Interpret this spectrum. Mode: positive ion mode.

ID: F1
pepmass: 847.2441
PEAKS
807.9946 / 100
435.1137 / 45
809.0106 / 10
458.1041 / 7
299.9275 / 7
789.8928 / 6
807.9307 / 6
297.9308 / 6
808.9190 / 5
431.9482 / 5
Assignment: The ion is C42H40N4NaO14+. Another ion of the same compound would help confirm this. Much of the strong signal is not assigned to this ion. Observed at 3.3 min.

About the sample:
Organism: Homo sapiens
MS platform: maXis 4G
Preparation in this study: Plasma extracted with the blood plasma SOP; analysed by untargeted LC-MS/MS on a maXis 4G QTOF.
Material: blood plasma
Clinical group: liver cirrhosis
Study: Nobel twin study blood plasma
Repository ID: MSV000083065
